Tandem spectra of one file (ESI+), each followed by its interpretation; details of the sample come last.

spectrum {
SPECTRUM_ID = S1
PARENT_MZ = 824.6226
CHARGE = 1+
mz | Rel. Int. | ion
96.0814 | 214 | C6H10N+
113.1077 | 91 | C6H13N2+
114.0917 | 730 | C6H12NO+
146.1179 | 56 | C7H16NO2+
209.1651 | 367 | C12H21N2O+
226.1916 | 75 | C12H24N3O+
227.1758 | 164 | C12H23N2O2+
228.1586 | 126 | 
242.1756 | 211 | C13H24NO3+
322.2502 | 187 | C18H32N3O2+
340.2596 | 67 | 
355.2581 | 114 | C17H33N5O3+•
453.3457 | 71 | C24H45N4O4+
485.3728 | 72 | 
598.4604 | 60 | 
711.5384 | 86 | C37H71N6O7+ loss of C6H11NO
806.6138 | 73 | C43H80N7O7+ loss of H2O
824.6226 | 999 | C43H82N7O8+ precursor
}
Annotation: Tentative composition C43H82N7O8+. Retention time: 4.5 min.
Chance of each structure for C43H81N7O8 [M+H]+: COC(=O)CCCCCNC(=O)CCCCCNC(=O)CCCCCNC(=O)CCCCCNC(=O)CCCCCNC(=O)CCCCCNC(=O)CCCCCN (in silico) 0.10; something else 0.90

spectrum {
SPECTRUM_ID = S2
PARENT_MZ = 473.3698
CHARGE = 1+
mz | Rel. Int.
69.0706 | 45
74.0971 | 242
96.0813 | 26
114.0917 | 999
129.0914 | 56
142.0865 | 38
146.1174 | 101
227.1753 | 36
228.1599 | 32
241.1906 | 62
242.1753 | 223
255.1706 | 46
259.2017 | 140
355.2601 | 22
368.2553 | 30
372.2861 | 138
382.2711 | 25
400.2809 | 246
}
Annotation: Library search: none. Tentative formulas, best first: C24H49N4O5+, score 0.15. Fragments with one fitting formula: 129.0914 C7H13O2+, 114.0917 C6H12NO+, 74.0971 C4H12N+. Retention time: 4.7 min.

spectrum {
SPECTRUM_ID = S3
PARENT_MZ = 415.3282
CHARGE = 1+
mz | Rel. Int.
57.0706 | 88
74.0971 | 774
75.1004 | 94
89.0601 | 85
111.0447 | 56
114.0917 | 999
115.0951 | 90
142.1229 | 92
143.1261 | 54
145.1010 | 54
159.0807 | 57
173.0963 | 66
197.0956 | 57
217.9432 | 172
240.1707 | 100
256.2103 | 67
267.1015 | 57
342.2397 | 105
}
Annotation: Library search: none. Tentative formulas, best first: C21H43N4O4+, score 0.35. Fragments with one fitting formula: 173.0963 C12H13O+, 159.0807 C11H11O+, 142.1229 C8H16NO+, 114.0917 C6H12NO+, 111.0447 C6H7O2+, 89.0601 C4H9O2+, 74.0971 C4H12N+, 57.0706 C4H9+. Retention time: 4.6 min.

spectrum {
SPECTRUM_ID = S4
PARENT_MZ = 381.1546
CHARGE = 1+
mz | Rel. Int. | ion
74.0971 | 999 | 
173.0965 | 430 | C12H13O+
185.0964 | 404 | C13H13O+ loss of C6H12O7
187.1115 | 439 | C13H15O+ loss of C6H10O7
189.0909 | 421 | C12H13O2+ loss of C7H12O6
201.0912 | 643 | C13H13O2+ loss of C6H12O6
203.1062 | 399 | 
211.1119 | 467 | C15H15O+ loss of C4H10O7
215.1063 | 578 | 
218.7538 | 400 | 
229.1223 | 388 | C15H17O2+ loss of C4H8O6
231.1008 | 383 | 
243.1019 | 398 | C15H15O3+ loss of C4H10O5
257.1174 | 515 | C16H17O3+ loss of C3H8O5
271.1330 | 459 | C17H19O3+ loss of C2H6O5
317.1399 | 468 | C18H21O5+ loss of CH2O2 + H2O
363.1465 | 390 | 
381.1548 | 421 | C19H25O8+ precursor
}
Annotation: Likely formula C19H24O8 ([M+H]+, ion C19H25O8+). Retention time: 4.3 min.

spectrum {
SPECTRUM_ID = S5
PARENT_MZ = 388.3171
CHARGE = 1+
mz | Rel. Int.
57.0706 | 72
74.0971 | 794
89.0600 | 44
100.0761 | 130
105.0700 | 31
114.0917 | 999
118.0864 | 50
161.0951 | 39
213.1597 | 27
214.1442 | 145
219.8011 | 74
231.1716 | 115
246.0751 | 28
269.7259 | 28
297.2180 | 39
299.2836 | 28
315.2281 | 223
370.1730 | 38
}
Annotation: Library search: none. Tentative formulas, best first: C20H42N3O4+, score 0.11. Fragments with one fitting formula: 114.0917 C6H12NO+, 100.0761 C5H10NO+, 74.0971 C4H12N+. Retention time: 4.5 min.

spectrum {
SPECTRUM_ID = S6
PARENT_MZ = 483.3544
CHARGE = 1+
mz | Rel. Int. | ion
67.0548 | 129 | C5H7+
74.0970 | 209 | C4H12N+
95.0496 | 261 | C6H7O+
96.0812 | 444 | C6H10N+
114.0917 | 999 | C6H12NO+
127.0754 | 55 | C7H11O2+
131.1181 | 120 | C6H15N2O+
149.0598 | 61 | C9H9O2+
191.1071 | 76 | C12H15O2+
207.1497 | 125 | C12H19N2O+
208.1333 | 751 | C12H18NO2+
226.1914 | 89 | C12H24N3O+
227.1755 | 313 | C12H23N2O2+
228.1595 | 167 | C12H22NO3+
244.2011 | 135 | 
320.2332 | 82 | 
321.2178 | 67 | C18H29N2O3+ loss of C7H18N2O2
451.3282 | 275 | C24H43N4O4+ loss of CH4O
}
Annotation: Likely formula C25H46N4O5 ([M+H]+, ion C25H47N4O5+). Retention time: 4.5 min.

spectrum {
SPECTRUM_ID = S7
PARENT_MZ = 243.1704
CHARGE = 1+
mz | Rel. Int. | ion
57.0707 | 35 | 
67.0549 | 26 | 
74.0971 | 120 | C4H12N+ loss of C8H11NO3
85.0652 | 19 | 
113.1076 | 15 | 
114.0917 | 999 | C6H12NO+ loss of C6H11NO2
115.0951 | 33 | 
155.0861 | 21 | 
159.1144 | 16 | 
169.1009 | 27 | 
169.1695 | 25 | 
170.1541 | 229 | C10H20NO+ loss of C2H3NO2
183.0809 | 16 | 
183.1173 | 20 | 
187.1806 | 69 | C10H23N2O+ loss of C2O2
197.0968 | 27 | 
197.1328 | 24 | 
215.1070 | 23 | 
}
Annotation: Likely formula C12H22N2O3 ([M+H]+, ion C12H23N2O3+). Retention time: 4.4 min.

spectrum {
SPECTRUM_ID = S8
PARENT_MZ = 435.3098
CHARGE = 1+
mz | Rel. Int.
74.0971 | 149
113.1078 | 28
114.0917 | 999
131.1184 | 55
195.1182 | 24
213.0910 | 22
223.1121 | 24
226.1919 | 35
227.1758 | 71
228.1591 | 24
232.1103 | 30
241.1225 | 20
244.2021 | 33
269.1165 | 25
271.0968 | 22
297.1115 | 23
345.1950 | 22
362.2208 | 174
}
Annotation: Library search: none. No formula scored well. Fragments with one fitting formula: 131.1184 C6H15N2O+, 114.0917 C6H12NO+, 74.0971 C4H12N+. Retention time: 4.4 min.

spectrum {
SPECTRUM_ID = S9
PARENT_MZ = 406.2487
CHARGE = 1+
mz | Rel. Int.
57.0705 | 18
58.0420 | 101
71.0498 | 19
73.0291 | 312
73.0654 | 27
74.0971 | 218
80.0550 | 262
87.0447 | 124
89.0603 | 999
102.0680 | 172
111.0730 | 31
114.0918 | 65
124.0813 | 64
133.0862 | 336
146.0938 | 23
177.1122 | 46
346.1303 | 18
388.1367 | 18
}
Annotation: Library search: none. No formula scored well. Fragments with one fitting formula: 133.0862 C6H13O3+, 114.0918 C6H12NO+, 89.0603 C4H9O2+, 87.0447 C4H7O2+, 74.0971 C4H12N+, 73.0291 C3H5O2+. Often a marker: 133.0862 (polyethylene glycol unit), 89.0603 (polyethylene glycol unit); isomers are possible. Retention time: 4.6 min.

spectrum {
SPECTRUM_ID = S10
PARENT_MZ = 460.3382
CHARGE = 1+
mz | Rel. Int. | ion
69.0705 | 25 | 
74.0971 | 140 | C4H12N+
96.0813 | 34 | 
111.0445 | 44 | C6H7O2+
114.0917 | 999 | C6H12NO+
115.0757 | 34 | 
132.1021 | 52 | C6H14NO2+
143.0704 | 22 | 
210.1129 | 26 | 
223.1445 | 38 | 
224.1277 | 15 | 
227.1753 | 52 | C12H23N2O2+
228.1595 | 637 | C12H22NO3+
245.1861 | 41 | C12H25N2O3+
256.1540 | 26 | 
355.2227 | 100 | 
369.2388 | 35 | 
387.2484 | 147 | 
}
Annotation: Tentative composition C23H46N3O6+. Retention time: 4.6 min.

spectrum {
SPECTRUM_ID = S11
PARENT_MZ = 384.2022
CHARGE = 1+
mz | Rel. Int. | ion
57.0706 | 86 | C4H9+
69.0707 | 66 | C5H9+
74.0971 | 759 | 
96.0814 | 71 | 
114.0917 | 947 | 
115.0954 | 75 | 
131.1181 | 64 | 
209.1653 | 79 | 
217.9576 | 76 | 
217.9831 | 52 | 
227.1750 | 152 | 
228.1598 | 45 | C12H22NO3+ loss of C7H8O4
320.1948 | 84 | 
321.1321 | 46 | 
326.2425 | 163 | 
348.2256 | 999 | 
367.1371 | 48 | 
384.2022 | 504 | C19H30NO7+ precursor
}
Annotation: Tentative composition C19H30NO7+. A better scan would help confirm this. Retention time: 4.4 min.

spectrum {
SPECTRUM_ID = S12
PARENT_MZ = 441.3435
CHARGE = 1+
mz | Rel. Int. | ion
69.0706 | 20 | 
96.0813 | 39 | 
113.1078 | 36 | 
114.0917 | 999 | C6H12NO+
131.1181 | 61 | C6H15N2O+
197.1650 | 30 | 
209.1650 | 48 | C12H21N2O+
226.1915 | 55 | C12H24N3O+
227.1755 | 195 | C12H23N2O2+
228.1596 | 106 | C12H22NO3+
244.2020 | 97 | C12H26N3O2+ loss of C11H19NO2
339.2756 | 46 | 
340.2595 | 95 | 
341.2434 | 82 | 
357.2859 | 55 | 
423.3334 | 17 | 
424.3158 | 17 | 
441.3433 | 77 | C23H45N4O4+ precursor
}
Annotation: Tentative composition C23H45N4O4+. Retention time: 4.6 min.

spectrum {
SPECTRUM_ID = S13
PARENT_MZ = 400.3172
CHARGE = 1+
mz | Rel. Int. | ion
57.0706 | 46 | C4H9+
59.0499 | 25 | 
69.0707 | 10 | 
74.0971 | 476 | C4H12N+
96.0816 | 13 | 
112.0761 | 30 | 
113.0604 | 12 | 
114.0917 | 999 | C6H12NO+
130.0865 | 161 | C6H12NO2+
198.1487 | 21 | 
225.1601 | 71 | C12H21N2O2+ loss of C9H21NO2
226.1438 | 217 | C12H20NO3+ loss of C9H22N2O
243.1423 | 13 | 
243.1704 | 277 | C12H23N2O3+ loss of C9H19NO
309.2177 | 15 | 
327.1935 | 13 | 
327.2279 | 634 | 
337.1263 | 11 | 
}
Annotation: Tentative composition C21H42N3O4+. Retention time: 4.5 min.

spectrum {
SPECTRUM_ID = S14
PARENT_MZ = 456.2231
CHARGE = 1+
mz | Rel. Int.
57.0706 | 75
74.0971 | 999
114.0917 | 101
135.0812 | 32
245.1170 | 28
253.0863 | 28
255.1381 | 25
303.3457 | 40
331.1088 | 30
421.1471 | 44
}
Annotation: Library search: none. No formula scored well. Fragments with one fitting formula: 114.0917 C6H12NO+, 74.0971 C4H12N+. Retention time: 4.6 min.

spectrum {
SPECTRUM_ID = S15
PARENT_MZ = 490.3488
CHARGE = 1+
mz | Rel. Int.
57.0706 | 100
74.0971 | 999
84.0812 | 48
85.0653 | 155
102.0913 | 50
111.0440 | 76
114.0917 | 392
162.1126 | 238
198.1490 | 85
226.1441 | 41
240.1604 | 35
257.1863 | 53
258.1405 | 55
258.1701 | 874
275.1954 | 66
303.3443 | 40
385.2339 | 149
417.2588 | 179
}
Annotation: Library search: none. No formula scored well. Fragments with one fitting formula: 114.0917 C6H12NO+, 111.0440 C6H7O2+, 85.0653 C5H9O+, 74.0971 C4H12N+. Retention time: 4.5 min.

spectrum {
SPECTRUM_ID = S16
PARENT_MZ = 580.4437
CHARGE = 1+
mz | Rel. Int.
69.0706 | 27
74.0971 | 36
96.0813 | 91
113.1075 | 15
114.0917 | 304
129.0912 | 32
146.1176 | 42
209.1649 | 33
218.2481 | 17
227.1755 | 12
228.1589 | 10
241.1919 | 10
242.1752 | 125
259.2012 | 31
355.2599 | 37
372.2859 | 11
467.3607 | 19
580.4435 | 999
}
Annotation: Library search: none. No formula scored well. Fragments with one fitting formula: 146.1176 C7H16NO2+, 129.0912 C7H13O2+, 114.0917 C6H12NO+, 96.0813 C6H10N+, 74.0971 C4H12N+, 69.0706 C5H9+. Retention time: 4.5 min.

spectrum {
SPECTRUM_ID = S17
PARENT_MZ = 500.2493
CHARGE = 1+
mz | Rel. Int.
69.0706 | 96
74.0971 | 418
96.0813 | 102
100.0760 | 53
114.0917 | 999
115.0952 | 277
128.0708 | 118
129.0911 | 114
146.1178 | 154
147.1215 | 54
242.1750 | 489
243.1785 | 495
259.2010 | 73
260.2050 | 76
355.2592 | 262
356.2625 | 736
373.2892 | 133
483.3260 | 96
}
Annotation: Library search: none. No formula scored well. Fragments with one fitting formula: 146.1178 C7H16NO2+, 129.0911 C7H13O2+, 128.0708 C6H10NO2+, 114.0917 C6H12NO+, 100.0760 C5H10NO+, 96.0813 C6H10N+, 74.0971 C4H12N+, 69.0706 C5H9+. Retention time: 4.6 min.

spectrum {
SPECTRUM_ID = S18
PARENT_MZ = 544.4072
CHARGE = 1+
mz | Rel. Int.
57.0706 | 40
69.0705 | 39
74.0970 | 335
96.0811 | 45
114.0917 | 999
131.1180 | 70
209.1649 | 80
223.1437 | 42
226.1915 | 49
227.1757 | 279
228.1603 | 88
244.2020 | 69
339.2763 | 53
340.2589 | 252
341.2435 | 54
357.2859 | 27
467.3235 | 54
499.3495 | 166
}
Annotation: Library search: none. No formula scored well. Fragments with one fitting formula: 131.1180 C6H15N2O+, 114.0917 C6H12NO+, 74.0970 C4H12N+. Retention time: 4.4 min.

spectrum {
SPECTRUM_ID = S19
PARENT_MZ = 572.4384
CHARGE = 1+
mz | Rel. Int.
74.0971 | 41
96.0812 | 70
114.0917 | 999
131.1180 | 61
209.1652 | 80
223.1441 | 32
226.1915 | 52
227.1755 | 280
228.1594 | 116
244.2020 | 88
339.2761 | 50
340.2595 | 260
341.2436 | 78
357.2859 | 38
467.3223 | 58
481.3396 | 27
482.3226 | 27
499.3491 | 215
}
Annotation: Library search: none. No formula scored well. Fragments with one fitting formula: 131.1180 C6H15N2O+, 114.0917 C6H12NO+, 96.0812 C6H10N+. Retention time: 4.4 min.

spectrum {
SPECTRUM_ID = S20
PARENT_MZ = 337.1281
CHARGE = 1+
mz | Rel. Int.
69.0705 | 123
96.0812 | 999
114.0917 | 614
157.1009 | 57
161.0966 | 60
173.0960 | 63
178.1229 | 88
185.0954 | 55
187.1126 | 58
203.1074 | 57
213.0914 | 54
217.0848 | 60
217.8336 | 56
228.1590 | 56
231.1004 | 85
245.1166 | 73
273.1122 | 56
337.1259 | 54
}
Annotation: Composition C17H21O7+; not identified further. A better scan would help confirm this. Much of the strong signal is not assigned to this ion. Retention time: 4.4 min.

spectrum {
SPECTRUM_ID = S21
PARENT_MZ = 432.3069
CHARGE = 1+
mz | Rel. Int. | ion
57.0706 | 41 | C4H9+
69.0706 | 24 | 
74.0970 | 678 | C4H12N+
89.0602 | 61 | 
96.0812 | 63 | C6H10N+
103.0394 | 36 | 
111.0447 | 31 | 
114.0916 | 999 | C6H12NO+
115.0754 | 30 | 
132.1019 | 44 | C6H14NO2+
203.1058 | 27 | 
223.1444 | 28 | 
227.1750 | 35 | 
228.1594 | 597 | C12H22NO3+
245.1858 | 45 | 
355.2223 | 51 | 
369.2359 | 24 | 
387.2470 | 85 | 
}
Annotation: Tentative composition C21H42N3O6+. Retention time: 4.7 min.

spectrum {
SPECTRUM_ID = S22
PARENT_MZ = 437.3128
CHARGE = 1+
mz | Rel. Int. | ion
74.0971 | 433 | C4H12N+
114.0916 | 836 | C6H12NO+
152.1072 | 686 | C9H14NO+
157.1013 | 109 | C12H13+
161.0599 | 119 | C10H9O2+
176.1076 | 256 | C11H14NO+
193.1339 | 116 | C11H17N2O+
194.1177 | 999 | C11H16NO2+
197.0970 | 140 | C14H13O+
201.0907 | 125 | C11H11N3O+•
211.1117 | 110 | C15H15O+
227.1759 | 303 | C12H23N2O2+
239.1075 | 136 | C16H15O2+ loss of C7H26N4O2
244.2017 | 164 | 
257.0807 | 113 | 
267.1030 | 119 | 
313.1432 | 114 | 
341.1007 | 113 | 
}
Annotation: Tentative composition C23H41N4O4+. A better scan would help confirm this. Retention time: 4.6 min.

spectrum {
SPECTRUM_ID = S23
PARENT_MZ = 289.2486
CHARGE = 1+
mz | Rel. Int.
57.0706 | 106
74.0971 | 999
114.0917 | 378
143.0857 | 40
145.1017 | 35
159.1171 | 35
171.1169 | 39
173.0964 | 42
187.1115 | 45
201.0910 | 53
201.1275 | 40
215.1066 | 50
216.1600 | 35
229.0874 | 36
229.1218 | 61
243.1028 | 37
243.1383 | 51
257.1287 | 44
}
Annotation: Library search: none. Tentative formulas, best first: C15H33N2O3+, score 0.45. Fragments with one fitting formula: 114.0917 C6H12NO+, 74.0971 C4H12N+. Retention time: 4.4 min.

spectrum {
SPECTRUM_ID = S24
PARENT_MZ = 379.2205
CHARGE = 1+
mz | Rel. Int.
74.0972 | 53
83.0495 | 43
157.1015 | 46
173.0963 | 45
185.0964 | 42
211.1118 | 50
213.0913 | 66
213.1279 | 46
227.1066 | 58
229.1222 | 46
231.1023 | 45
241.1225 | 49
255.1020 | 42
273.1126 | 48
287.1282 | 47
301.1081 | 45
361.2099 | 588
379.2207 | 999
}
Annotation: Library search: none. No formula scored well. Precursor loses H2O to 361.2099. Fragments with one fitting formula: 173.0963 C12H13O+, 157.1015 C12H13+, 83.0495 C5H7O+. Retention time: 4.5 min.

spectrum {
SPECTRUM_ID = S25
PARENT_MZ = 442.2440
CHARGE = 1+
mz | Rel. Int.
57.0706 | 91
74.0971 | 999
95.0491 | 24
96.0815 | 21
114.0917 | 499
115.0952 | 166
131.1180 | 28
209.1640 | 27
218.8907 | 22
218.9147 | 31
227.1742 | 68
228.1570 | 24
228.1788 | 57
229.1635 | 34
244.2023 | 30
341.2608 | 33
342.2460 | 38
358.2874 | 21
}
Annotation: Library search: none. No formula scored well. Fragments with one fitting formula: 114.0917 C6H12NO+, 74.0971 C4H12N+. Retention time: 4.6 min.

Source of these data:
Source given for the study: environmental samples
Mass spectrometer: Q Exactive HF
Preparation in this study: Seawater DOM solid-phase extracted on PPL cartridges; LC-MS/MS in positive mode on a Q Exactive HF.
Method: LC-MS/MS positive mode, Q Exactive HF
Extract: PPL solid-phase extraction
Material: seawater dissolved organic matter
Setting: ocean cast 43
Project: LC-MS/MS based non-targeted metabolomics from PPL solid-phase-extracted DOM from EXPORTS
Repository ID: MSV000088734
